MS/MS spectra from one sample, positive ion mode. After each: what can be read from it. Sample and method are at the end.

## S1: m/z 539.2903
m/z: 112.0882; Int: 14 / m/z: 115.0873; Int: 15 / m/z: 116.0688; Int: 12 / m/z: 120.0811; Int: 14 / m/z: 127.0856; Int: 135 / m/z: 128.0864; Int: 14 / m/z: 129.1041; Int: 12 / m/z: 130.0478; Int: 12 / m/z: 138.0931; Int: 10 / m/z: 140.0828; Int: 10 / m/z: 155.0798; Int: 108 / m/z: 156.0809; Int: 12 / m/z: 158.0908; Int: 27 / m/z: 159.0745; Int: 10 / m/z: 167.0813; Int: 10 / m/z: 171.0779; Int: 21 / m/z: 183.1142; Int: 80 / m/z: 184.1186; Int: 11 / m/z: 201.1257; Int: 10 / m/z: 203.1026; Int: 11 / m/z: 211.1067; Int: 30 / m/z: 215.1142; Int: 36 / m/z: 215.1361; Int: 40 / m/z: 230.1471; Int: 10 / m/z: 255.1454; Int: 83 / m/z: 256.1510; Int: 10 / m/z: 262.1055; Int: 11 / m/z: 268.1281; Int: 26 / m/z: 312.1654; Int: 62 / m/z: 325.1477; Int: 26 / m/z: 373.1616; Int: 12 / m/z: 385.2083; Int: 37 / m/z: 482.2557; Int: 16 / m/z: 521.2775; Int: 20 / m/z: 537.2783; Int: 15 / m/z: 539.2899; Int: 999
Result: Precursor loses H2O to 521.2775. Small ions: 120.0811 C8H10N+, 115.0873 C5H11N2O+. RT 1.1 min.

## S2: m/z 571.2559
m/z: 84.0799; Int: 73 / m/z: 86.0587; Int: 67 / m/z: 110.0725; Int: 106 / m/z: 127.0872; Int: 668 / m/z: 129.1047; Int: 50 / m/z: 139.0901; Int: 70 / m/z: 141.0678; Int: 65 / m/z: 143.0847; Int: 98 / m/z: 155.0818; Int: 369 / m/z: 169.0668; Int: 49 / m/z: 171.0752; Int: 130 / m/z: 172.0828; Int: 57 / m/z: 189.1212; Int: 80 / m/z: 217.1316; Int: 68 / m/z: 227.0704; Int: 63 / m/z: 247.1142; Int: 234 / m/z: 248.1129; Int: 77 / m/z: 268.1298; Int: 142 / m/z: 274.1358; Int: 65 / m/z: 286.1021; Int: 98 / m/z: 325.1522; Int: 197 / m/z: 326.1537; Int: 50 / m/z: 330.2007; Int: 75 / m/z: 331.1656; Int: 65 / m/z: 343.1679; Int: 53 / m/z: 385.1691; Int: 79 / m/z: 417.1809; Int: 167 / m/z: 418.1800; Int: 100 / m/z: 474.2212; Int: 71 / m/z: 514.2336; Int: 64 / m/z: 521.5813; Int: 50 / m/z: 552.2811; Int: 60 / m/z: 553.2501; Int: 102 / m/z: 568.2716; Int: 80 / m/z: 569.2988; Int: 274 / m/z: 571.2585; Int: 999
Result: Small ions: 143.0847 C11H11+, 127.0872 C6H11N2O+, 86.0587 C4H8NO+, 84.0799 C5H10N+. RT 1.5 min.

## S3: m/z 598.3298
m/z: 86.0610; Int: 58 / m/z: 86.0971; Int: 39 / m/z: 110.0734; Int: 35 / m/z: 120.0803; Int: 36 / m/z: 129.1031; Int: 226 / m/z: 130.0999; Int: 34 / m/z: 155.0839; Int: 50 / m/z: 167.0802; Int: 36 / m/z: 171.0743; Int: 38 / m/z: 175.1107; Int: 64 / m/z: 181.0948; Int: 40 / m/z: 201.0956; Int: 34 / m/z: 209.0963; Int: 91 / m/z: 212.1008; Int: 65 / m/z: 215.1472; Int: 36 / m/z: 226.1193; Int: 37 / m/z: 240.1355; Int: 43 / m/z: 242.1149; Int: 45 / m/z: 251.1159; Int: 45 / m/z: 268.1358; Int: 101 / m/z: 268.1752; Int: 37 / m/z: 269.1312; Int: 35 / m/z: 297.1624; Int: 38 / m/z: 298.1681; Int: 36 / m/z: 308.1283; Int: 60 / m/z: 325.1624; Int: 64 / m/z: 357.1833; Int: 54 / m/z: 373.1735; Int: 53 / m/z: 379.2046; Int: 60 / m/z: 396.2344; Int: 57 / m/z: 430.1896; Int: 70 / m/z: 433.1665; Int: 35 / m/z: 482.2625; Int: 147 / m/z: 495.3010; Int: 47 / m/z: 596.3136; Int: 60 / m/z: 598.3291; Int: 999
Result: Small ions: 120.0803 C8H10N+, 86.0971 C5H12N+, 86.0610 C4H8NO+. Commonly read as 120.0803 (phenylalanine immonium), 86.0971 (leucine or isoleucine immonium), though other structures fit. RT 1.6 min.

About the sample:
Species named by the depositors: Homo sapiens
Mass spectrometer: maXis
Study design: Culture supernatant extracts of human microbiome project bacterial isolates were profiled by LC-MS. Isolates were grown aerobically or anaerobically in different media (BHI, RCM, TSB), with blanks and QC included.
Material: culture supernatant
Medium: brain heart infusion broth
Method: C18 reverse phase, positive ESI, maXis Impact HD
Extract: SPE, 100% methanol elution
Strain: Escherichia coli 83972 (Serotype ON:KN)
Setting: aerobic
Data set: HMP cultures full set
Tags: bacteria, cultures, gut
MassIVE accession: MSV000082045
